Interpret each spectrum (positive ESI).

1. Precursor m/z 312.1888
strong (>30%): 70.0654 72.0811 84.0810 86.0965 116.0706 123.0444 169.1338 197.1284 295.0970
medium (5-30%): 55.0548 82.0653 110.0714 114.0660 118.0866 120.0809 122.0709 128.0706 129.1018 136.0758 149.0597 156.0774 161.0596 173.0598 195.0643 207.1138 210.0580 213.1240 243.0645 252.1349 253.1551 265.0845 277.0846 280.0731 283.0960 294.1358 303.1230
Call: Small ions: 169.1338 C9H17N2O+, 118.0866 C5H12NO2+, 116.0706 C5H10NO2+, 114.0660 C4H8N3O+, 86.0965 C5H12N+, 84.0810 C5H10N+, 82.0653 C5H8N+, 72.0811 C4H10N+, 70.0654 C4H8N+, 55.0548 C4H7+. Often a marker: 86.0965 (leucine or isoleucine immonium), 84.0810 (lysine or pipecolate immonium), 70.0654 (proline immonium); isomers are possible. RT = 0.9 min

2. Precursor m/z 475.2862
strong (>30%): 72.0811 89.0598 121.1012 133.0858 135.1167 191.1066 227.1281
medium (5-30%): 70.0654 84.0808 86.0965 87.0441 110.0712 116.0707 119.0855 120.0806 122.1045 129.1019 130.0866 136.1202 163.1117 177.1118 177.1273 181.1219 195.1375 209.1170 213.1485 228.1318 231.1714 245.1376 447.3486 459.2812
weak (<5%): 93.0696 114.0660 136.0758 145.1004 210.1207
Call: Small ions: 135.1167 C10H15+, 130.0866 C6H12NO2+, 120.0806 C8H10N+, 119.0855 C9H11+, 116.0707 C5H10NO2+, 110.0712 C5H8N3+, 89.0598 C4H9O2+, 87.0441 C4H7O2+, 86.0965 C5H12N+, 84.0808 C5H10N+, 72.0811 C4H10N+, 70.0654 C4H8N+. Often a marker: 89.0598 (polyethylene glycol unit), 86.0965 (leucine or isoleucine immonium), 84.0808 (lysine or pipecolate immonium); isomers are possible. RT = 2.2 min

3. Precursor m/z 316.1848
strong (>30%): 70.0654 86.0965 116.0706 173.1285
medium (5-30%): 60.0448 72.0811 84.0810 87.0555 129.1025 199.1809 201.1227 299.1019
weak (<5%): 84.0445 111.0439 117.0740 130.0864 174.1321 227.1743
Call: [M+H]+ of C14H25N3O5; a weak lead is Ser-Leu-Pro, CC(C)CC(NC(=O)C(N)CO)C(=O)N1CCCC1C(=O)O or something close to it. Estimated probability 0.52. RT = 1.5 min.
Peaks:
  201.1227: C9H17N2O3+ (C5H9NO2 lost)
  199.1809: C11H23N2O+ (C3H3NO4 lost)
  173.1285: C8H17N2O2+ (C6H9NO3 lost)
  129.1025: C6H13N2O+ (C8H13NO4 lost)
  116.0706: C5H10NO2+
  111.0439: C6H7O2+
  87.0555: C3H7N2O+
  86.0965: C5H12N+
  84.0810: C5H10N+
  84.0445: C4H6NO+
  72.0811: C4H10N+
  70.0654: C4H8N+
  60.0448: C2H6NO+
Chance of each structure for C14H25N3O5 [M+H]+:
  0.17 Ser-Ile-Pro, CCC(C)C(NC(=O)C(N)CO)C(=O)N1CCCC1C(=O)O
  0.05 Ser-Leu-Pro, CC(C)CC(NC(=O)C(N)CO)C(=O)N1CCCC1C(=O)O
  0.05 Ile-Ser-Pro, CCC(C)C(N)C(=O)NC(CO)C(=O)N1CCCC1C(=O)O
  0.73 none of these

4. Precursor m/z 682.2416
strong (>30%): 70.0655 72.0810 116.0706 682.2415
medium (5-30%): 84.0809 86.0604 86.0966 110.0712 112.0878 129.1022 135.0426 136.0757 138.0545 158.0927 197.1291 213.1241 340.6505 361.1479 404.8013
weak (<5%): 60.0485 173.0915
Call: Small ions: 116.0706 C5H10NO2+, 110.0712 C5H8N3+, 86.0966 C5H12N+, 86.0604 C4H8NO+, 84.0809 C5H10N+, 72.0810 C4H10N+, 70.0655 C4H8N+. Often a marker: 86.0966 (leucine or isoleucine immonium), 70.0655 (proline immonium); isomers are possible. RT = 2.0 min

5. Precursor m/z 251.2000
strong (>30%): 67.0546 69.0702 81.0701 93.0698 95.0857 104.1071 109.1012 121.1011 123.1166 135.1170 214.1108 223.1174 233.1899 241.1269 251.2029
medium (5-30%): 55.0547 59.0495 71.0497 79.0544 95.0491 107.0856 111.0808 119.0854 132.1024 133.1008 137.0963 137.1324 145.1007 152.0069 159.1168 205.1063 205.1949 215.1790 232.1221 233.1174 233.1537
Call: The ion is C16H27O2+. Estimated probability 1.00. RT = 4.1 min.
Peaks:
  251.2029: C16H27O2+ precursor
  233.1899: C16H25O+ (H2O lost)
  215.1790: C16H23+ (2 H2O lost)
  205.1949: C15H25+ (CH2O2 lost)
  137.1324: C10H17+ (C6H10O2 lost)
  137.0963: C9H13O+ (C7H14O lost)
  135.1170: C10H15+ (C6H12O2 lost)
  123.1166: C9H15+ (C7H12O2 lost)
  119.0854: C9H11+ (C7H16O2 lost)
  111.0808: C7H11O+ (C9H16O lost)
  109.1012: C8H13+ (C8H14O2 lost)
  107.0856: C8H11+ (C8H16O2 lost)
  95.0857: C7H11+ (C9H16O2 lost)
  95.0491: C6H7O+ (C10H20O lost)
  93.0698: C7H9+ (C9H18O2 lost)
  81.0701: C6H9+ (C10H18O2 lost)
  79.0544: C6H7+ (C10H20O2 lost)
  71.0497: C4H7O+ (C12H20O lost)
  69.0702: C5H9+ (C11H18O2 lost)
  67.0546: C5H7+ (C11H20O2 lost)
  59.0495: C3H7O+ (C13H20O lost)
  55.0547: C4H7+ (C12H20O2 lost)

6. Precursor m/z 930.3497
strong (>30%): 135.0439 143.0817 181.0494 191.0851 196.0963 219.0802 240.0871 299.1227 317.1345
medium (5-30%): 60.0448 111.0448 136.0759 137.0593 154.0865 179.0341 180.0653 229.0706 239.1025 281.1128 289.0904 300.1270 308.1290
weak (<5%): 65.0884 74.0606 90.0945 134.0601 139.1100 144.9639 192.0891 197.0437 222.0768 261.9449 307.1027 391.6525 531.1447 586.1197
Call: Small ions: 154.0865 C8H12NO2+, 143.0817 C6H11N2O2+, 136.0759 C8H10NO+, 111.0448 C6H7O2+, 60.0448 C2H6NO+. RT = 0.8 min

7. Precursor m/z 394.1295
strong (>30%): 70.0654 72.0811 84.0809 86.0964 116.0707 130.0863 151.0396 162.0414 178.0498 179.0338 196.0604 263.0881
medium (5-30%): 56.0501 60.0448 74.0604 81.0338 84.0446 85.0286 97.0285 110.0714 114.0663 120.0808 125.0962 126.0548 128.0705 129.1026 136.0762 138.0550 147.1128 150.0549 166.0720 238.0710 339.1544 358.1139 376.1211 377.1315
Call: Small ions: 147.1128 C6H15N2O2+, 138.0550 C7H8NO2+, 136.0762 C8H10NO+, 130.0863 C6H12NO2+, 129.1026 C6H13N2O+, 125.0962 C8H13O+, 120.0808 C8H10N+, 116.0707 C5H10NO2+, 97.0285 C5H5O2+, 86.0964 C5H12N+, 85.0286 C4H5O2+, 84.0809 C5H10N+, 84.0446 C4H6NO+, 81.0338 C5H5O+, 74.0604 C3H8NO+, 72.0811 C4H10N+, 70.0654 C4H8N+, 60.0448 C2H6NO+, 56.0501 C3H6N+. Often a marker: 136.0762 (tyrosine immonium), 120.0808 (phenylalanine immonium), 86.0964 (leucine or isoleucine immonium); isomers are possible. RT = 0.5 min

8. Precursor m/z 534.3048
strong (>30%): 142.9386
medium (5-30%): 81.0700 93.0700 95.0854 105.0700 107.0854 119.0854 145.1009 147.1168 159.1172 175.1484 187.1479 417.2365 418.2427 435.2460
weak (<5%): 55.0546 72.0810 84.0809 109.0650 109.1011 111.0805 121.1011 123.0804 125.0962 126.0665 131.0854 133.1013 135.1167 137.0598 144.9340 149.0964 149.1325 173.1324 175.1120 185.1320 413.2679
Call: Small ions: 159.1172 C12H15+, 147.1168 C11H15+, 145.1009 C11H13+, 119.0854 C9H11+, 107.0854 C8H11+, 105.0700 C8H9+, 95.0854 C7H11+, 93.0700 C7H9+, 81.0700 C6H9+. RT = 3.8 min

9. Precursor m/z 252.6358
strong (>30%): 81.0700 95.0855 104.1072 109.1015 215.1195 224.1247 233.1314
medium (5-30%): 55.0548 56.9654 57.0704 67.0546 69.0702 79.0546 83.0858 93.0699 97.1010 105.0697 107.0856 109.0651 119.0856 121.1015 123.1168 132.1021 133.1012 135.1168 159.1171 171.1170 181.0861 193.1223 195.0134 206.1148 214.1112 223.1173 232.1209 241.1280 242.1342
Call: No annotation. RT = 4.1 min

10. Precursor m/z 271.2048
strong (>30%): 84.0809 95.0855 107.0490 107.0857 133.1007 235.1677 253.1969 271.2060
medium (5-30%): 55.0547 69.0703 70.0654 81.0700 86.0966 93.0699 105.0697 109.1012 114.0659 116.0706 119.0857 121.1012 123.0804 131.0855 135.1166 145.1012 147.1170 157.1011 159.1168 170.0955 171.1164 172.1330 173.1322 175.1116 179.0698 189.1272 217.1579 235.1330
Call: Small ions: 173.1322 C13H17+, 171.1164 C13H15+, 159.1168 C12H15+, 157.1011 C12H13+, 147.1170 C11H15+, 145.1012 C11H13+, 135.1166 C10H15+, 131.0855 C10H11+, 119.0857 C9H11+, 109.1012 C8H13+, 107.0857 C8H11+, 105.0697 C8H9+, 95.0855 C7H11+, 93.0699 C7H9+, 81.0700 C6H9+, 70.0654 C4H8N+, 69.0703 C5H9+, 55.0547 C4H7+. Often a marker: 70.0654 (proline immonium); isomers are possible. RT = 2.4 min

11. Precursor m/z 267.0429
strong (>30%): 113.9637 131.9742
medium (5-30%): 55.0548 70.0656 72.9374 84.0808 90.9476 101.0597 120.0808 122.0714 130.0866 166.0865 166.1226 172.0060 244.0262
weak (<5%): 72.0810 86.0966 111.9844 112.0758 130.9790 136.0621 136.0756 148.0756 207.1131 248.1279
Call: Reads as iron adduct ion (FeC10H15N2O3+). Estimated probability 0.51. RT = 1.3 min

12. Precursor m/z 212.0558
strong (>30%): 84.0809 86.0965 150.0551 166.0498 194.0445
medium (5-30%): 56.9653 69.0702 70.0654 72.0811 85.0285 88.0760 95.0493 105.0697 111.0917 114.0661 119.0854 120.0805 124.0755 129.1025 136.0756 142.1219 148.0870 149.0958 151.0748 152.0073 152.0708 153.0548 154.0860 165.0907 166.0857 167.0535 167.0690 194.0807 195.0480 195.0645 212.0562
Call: Ion C9H10NO5+, likely [M+H]+ of C9H9NO5; structure open. RT = 1.1 min

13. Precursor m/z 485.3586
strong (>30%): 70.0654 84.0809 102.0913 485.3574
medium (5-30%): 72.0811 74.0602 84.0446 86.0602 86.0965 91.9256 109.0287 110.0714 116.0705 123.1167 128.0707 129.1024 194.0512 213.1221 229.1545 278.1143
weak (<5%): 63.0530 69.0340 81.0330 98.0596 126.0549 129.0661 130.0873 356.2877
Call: Tentatively CC1(C)CC(OC(=O)CCC(=O)OC2CC(C)(C)N(CCO)C(C)(C)C2)CC(C)(C)N1CCO (C26H48N2O6, [M+H]+). This scan alone may not settle the call. Estimated probability 0.63. RT = 1.5 min.
Peaks:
  485.3574: C26H49N2O6+ precursor
  229.1545: C11H21N2O3+
  129.1024: C6H13N2O+
  129.0661: C5H9N2O2+
  128.0707: C6H10NO2+
  126.0549: C6H8NO2+
  123.1167: C9H15+
  116.0705: C5H10NO2+
  109.0287: C6H5O2+
  102.0913: C5H12NO+
  86.0965: C5H12N+
  86.0602: C4H8NO+
  84.0809: C5H10N+
  84.0446: C4H6NO+
  81.0330: C5H5O+
  74.0602: C3H8NO+
  72.0811: C4H10N+
  70.0654: C4H8N+
Chance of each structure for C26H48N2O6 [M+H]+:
  0.63 CC1(C)CC(OC(=O)CCC(=O)OC2CC(C)(C)N(CCO)C(C)(C)C2)CC(C)(C)N1CCO
  0.03 CCON1C(C)(C)CC(OC(=O)CCC(=O)OC2CC(C)(C)N(OCC)C(C)(C)C2)CC1(C)C
  0.34 none of these

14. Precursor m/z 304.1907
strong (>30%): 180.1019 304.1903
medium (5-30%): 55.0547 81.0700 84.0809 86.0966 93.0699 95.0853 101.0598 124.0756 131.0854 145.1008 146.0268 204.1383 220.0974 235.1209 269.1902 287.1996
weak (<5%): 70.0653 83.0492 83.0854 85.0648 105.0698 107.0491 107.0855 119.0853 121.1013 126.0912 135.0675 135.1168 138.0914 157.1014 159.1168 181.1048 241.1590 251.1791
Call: Tentative composition C18H26NO3+. Estimated probability 0.82. RT = 2.5 min.
Peaks:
  304.1903: C18H26NO3+ precursor
  220.0974: C12H14NO3+ (C6H12 lost)
  204.1383: C13H18NO+ (C5H8O2 lost)
  180.1019: C10H14NO2+ (C8H12O lost)
  159.1168: C12H15+ (C6H11NO3 lost)
  157.1014: C12H13+ (C6H13NO3 lost)
  145.1008: C11H13+ (C7H13NO3 lost)
  131.0854: C10H11+ (C8H15NO3 lost)
  126.0912: C7H12NO+ (C11H14O2 lost)
  124.0756: C7H10NO+ (C11H16O2 lost)
  119.0853: C9H11+ (C9H15NO3 lost)
  107.0855: C8H11+ (C10H15NO3 lost)
  105.0698: C8H9+ (C10H17NO3 lost)
  101.0598: C5H9O2+
  95.0853: C7H11+
  93.0699: C7H9+
  86.0966: C5H12N+
  85.0648: C5H9O+
  84.0809: C5H10N+
  81.0700: C6H9+
  70.0653: C4H8N+
  55.0547: C4H7+

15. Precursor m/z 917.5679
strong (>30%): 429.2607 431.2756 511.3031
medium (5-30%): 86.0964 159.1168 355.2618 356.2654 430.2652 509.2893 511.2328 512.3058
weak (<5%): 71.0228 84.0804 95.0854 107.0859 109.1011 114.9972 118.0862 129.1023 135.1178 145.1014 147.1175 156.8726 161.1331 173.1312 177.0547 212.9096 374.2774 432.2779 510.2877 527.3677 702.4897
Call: Small ions: 159.1168 C12H15+, 86.0964 C5H12N+. RT = 4.0 min

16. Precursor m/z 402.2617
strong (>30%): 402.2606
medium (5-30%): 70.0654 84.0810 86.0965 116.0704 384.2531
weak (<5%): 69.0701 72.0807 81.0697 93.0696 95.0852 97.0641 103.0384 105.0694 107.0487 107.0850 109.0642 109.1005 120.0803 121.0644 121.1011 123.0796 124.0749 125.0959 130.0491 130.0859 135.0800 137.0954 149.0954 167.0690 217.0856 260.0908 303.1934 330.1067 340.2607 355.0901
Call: Formula candidates: C24H36NO4+ 0.82; C22H37NNaO4+ 0.13. If right, neutral C24H35NO4, [M+H]+. Assuming C24H36NO4+: fragments: 384.2531 C24H34NO3+, 260.0908 C14H14NO4+, 217.0856 C13H13O3+, 149.0954 C10H13O+, 137.0954 C9H13O+, 135.0800 C9H11O+, 130.0859 C6H12NO2+, 130.0491 C5H8NO3+, 125.0959 C8H13O+, 124.0749 C7H10NO+, 123.0796 C8H11O+, 121.0644 C8H9O+, 120.0803 C8H10N+, 116.0704 C5H10NO2+, 109.1005 C8H13+, 109.0642 C7H9O+, 107.0850 C8H11+, 107.0487 C7H7O+, 105.0694 C8H9+, 103.0384 C4H7O3+, 97.0641 C6H9O+, 95.0852 C7H11+, 93.0696 C7H9+, 86.0965 C5H12N+, 84.0810 C5H10N+, 81.0697 C6H9+, 72.0807 C4H10N+, 70.0654 C4H8N+, 69.0701 C5H9+. RT = 2.7 min

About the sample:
Source: Mus musculus
Instrument: Q Exactive
Preparation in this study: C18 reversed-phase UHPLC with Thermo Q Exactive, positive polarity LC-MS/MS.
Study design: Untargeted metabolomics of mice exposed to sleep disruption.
Treatment: sleep disruption (group not specified)
Strain: C57BL/6N
Method: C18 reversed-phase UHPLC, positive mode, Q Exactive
Study: ONR MouseStudy
Tags: Sleep disruption
